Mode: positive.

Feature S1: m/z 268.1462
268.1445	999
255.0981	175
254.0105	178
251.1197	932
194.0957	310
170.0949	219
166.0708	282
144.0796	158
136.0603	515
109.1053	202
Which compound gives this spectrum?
Ion formula C16H18N3O+; adduct and structure open. A better scan would help confirm this. RT = 3.1 min

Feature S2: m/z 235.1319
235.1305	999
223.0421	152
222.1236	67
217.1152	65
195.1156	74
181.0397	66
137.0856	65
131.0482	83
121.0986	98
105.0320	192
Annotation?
Tentative composition C12H20NaO3+. Another ion of the same compound would help confirm this. RT = 3.2 min

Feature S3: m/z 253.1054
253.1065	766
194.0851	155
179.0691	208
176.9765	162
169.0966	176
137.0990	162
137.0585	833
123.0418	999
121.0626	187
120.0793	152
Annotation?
Precursor loses C5H8O4 to 121.0626. RT = 3.2 min

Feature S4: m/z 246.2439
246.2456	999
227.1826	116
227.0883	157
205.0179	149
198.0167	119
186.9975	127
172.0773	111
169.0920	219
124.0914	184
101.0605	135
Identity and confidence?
No confident match or formula. RT = 3.2 min

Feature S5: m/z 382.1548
382.1548	999	precursor
380.1959	170
252.1214	149
250.1141	804
194.0493	310
182.0509	927
173.0809	130	C8H13O4+
171.0342	143	C5H7N4OS+
134.0449	240	C4H8NO4+
131.0497	110	C9H7O+
Identity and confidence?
C16H24N5O4S+; most likely C16H23N5O4S as [M+H]+. No structure assigned. Likely class: Purine nucleosides. RT = 3.2 min.
Candidates for C16H23N5O4S [M+H]+, with the chance of each: CSc1nc(NCC=C(C)C)c2ncn(C3OC(CO)C(O)C3O)c2n1, p=0.38 | C=C(C)CCNc1nc(SC)nc2c1ncn2C1OC(CO)C(O)C1O, p=0.08 | CSc1nc2c(NCC=C(C)C)ncnc2n1C1OC(CO)C(O)C1O, p=0.07 | other, p=0.47

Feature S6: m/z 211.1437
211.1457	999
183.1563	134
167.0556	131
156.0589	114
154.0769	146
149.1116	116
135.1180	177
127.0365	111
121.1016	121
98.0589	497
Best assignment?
Ion formula C11H19N2O2+; adduct and structure open. A better scan would help confirm this. RT = 3.2 min

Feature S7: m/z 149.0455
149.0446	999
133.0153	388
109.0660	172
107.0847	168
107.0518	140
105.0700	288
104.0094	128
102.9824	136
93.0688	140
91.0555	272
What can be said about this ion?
Tentative composition C6H13S2+. A better scan would help confirm this. Some main peaks are unassigned, so the spectrum may be mixed. RT = 3.2 min

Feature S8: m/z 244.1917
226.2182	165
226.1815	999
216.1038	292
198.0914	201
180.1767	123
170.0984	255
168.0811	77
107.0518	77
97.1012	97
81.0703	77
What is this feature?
C13H26NO3+; most likely C13H25NO3 as [M+H]+. No structure assigned. Some main peaks are unassigned, so the spectrum may be mixed. RT = 3.2 min

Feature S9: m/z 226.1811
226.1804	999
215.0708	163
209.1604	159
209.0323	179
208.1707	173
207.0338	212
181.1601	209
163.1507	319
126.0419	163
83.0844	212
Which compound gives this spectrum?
Tentative composition C13H24NO2+. Some main peaks are unassigned, so the spectrum may be mixed. RT = 3.2 min

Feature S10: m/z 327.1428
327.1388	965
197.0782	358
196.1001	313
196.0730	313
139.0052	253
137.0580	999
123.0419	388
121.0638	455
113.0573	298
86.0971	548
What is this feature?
By mass alone: 86.0971 C5H12N+. Often a marker: 86.0971 (leucine or isoleucine immonium); isomers are possible. RT = 3.2 min

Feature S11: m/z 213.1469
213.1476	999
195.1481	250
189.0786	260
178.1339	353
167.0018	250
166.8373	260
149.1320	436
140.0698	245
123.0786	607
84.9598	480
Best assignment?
By mass alone: 149.1320 C11H17+. RT = 3.3 min

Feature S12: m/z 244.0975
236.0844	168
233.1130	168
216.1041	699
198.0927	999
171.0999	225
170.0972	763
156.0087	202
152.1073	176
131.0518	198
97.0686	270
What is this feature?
C14H14NO3+; most likely C14H13NO3 as [M+H]+. No structure assigned. RT = 3.3 min

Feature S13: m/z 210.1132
182.1173	999	C10H16NO2+ (CO lost)
182.0755	159
181.0748	440	C9H11NO3+•
174.0334	171
164.1066	803	C10H14NO+ (CH2O2 lost)
149.0969	171	C10H13O+ (CH3NO2 lost)
146.0935	161
136.1137	425
108.0435	156
86.0968	257	C5H12N+
Identity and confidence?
C11H16NO3+; most likely C11H15NO3 as [M+H]+. No structure assigned. RT = 3.3 min

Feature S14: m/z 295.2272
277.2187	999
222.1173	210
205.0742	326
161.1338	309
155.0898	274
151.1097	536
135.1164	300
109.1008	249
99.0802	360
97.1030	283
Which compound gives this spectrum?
Ion formula C18H31O3+; adduct and structure open. Some main peaks are unassigned, so the spectrum may be mixed. RT = 3.3 min

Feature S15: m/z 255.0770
255.0766	999	precursor
237.0644	320
228.0869	150
227.0821	570	C13H11N2O2+ (CO lost)
210.0764	65
209.0730	262
181.0760	482	C12H9N2+ (C2H2O3 lost)
179.0600	57	C12H7N2+ (C2H4O3 lost)
154.0654	204	C11H8N+
153.0512	76
Which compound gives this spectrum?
C14H11N2O3+; most likely C14H10N2O3 as [M+H]+. No structure assigned. A better scan would help confirm this. RT = 3.3 min

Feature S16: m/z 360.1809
360.1817	999	precursor
300.1569	712
282.1499	625	C18H20NO2+ (C2H6O3 lost)
270.1502	761	C17H20NO2+ (C3H6O3 lost)
214.0869	327	C13H12NO2+
180.0812	348	C13H10N+
170.0958	408	C12H12N+
168.0800	284	C12H10N+
156.0828	533
155.0726	290	C11H9N+•
What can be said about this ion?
Tentative composition C20H26NO5+. RT = 3.3 min

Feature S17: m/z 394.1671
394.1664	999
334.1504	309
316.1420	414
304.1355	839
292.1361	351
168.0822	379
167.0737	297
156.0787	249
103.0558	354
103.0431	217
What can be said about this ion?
Tentative composition C23H24NO5+. A better scan would help confirm this. RT = 3.3 min

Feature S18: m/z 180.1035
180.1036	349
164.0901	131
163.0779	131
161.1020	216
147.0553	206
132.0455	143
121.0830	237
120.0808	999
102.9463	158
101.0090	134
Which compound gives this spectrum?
Ion formula C10H14NO2+; adduct and structure open. A better scan would help confirm this. RT = 3.3 min

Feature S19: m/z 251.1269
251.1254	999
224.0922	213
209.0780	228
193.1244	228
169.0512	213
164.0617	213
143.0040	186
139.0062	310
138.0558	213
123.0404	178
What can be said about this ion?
Tentative composition C12H20NaO4+. A better scan would help confirm this. Some main peaks are unassigned, so the spectrum may be mixed. RT = 3.3 min

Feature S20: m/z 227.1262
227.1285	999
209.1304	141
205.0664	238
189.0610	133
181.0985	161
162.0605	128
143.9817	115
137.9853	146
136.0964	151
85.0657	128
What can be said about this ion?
By mass alone: 85.0657 C5H9O+. RT = 3.3 min

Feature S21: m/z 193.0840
193.0849	999	precursor
179.0685	280	C8H12NaO3+ (CH2 lost)
164.0815	280
153.1043	350
135.0428	315	C6H8NaO2+ (C3H6O lost)
111.0778	438	C5H12NaO+ (C4H2O2 lost)
107.0471	648	C5H8NaO+ (C4H6O2 lost)
105.9990	342
97.9931	210
81.0084	131
Annotation?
Tentative composition C9H14NaO3+. RT = 3.4 min.
Candidates for C9H14O3 [M+Na]+, with the chance of each: Tetrahydrofurfuryl methacrylate, C=C(C)C(=O)OCC1CCCO1, p=0.20 | other, p=0.80

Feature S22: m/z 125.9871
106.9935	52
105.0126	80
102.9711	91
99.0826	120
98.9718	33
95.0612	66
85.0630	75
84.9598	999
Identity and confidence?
Reads as calcium adduct ion (CaC3H4NO2+). RT = 3.4 min

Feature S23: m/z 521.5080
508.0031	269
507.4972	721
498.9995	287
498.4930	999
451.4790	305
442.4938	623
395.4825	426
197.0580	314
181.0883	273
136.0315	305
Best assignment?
No confident match or formula. RT = 3.4 min

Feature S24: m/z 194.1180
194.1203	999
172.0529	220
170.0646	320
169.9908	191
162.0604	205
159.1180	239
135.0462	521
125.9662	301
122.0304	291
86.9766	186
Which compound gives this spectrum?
Not annotated. RT = 3.4 min

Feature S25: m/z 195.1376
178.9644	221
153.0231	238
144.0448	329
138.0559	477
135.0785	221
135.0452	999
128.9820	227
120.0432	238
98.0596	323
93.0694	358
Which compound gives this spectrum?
By mass alone: 93.0694 C7H9+. RT = 3.4 min

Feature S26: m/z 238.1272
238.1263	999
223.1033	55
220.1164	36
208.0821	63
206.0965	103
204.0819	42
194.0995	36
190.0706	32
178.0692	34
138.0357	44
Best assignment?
Precursor loses H2O to 220.1164. RT = 3.5 min

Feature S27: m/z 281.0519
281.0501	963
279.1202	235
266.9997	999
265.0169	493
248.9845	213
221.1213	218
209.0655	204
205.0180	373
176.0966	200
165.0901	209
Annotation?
No confident match or formula. RT = 3.5 min

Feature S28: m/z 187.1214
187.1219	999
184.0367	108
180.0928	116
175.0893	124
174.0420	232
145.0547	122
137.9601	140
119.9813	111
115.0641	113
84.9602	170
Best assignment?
Tentative composition C10H16N2Na+. Another ion of the same compound would help confirm this. Some main peaks are unassigned, so the spectrum may be mixed. RT = 3.5 min

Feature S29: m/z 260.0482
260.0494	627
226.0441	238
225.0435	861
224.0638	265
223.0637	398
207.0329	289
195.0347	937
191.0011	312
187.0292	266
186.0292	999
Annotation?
Reads as metal adduct ion. RT = 3.6 min

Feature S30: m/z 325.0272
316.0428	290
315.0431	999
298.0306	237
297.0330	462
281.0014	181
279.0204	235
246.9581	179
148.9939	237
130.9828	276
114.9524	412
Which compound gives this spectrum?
Reads as calcium adduct ion (CaC9H17O8S+). RT = 3.6 min

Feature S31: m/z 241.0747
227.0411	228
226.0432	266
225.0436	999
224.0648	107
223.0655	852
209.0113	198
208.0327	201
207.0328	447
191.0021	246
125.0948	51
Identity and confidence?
Reads as siloxane background ion. RT = 3.6 min

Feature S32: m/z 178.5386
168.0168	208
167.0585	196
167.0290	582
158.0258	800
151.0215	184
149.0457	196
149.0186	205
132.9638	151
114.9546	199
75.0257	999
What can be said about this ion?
Unknown. RT = 3.6 min

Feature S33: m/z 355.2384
270.1821	149
209.1298	337	C11H17N2O2+
185.1337	501	C14H17+
159.1172	570	C12H15+
157.1002	113
156.0918	164
131.0872	134
129.0681	141
124.0759	999	C7H10NO+
98.0605	390	C5H8NO+
Annotation?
Tentative composition C22H31N2O2+. RT = 3.6 min

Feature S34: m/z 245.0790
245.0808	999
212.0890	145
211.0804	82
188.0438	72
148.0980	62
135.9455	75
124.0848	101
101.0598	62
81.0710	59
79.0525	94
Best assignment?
By mass alone: 81.0710 C6H9+. RT = 3.7 min

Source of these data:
Organism or sample type: Eggerthella lenta
Mass spectrometer: maXis
Preparation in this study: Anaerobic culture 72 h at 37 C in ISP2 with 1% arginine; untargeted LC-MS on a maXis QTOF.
This injection: medium: ISP2 with 1% arginine; strain: 326I6NA; time: 72 h; setting: anaerobic, 37 C; method: maXis
Dataset: UCSF E lenta cultures of 30 isolates
Accession: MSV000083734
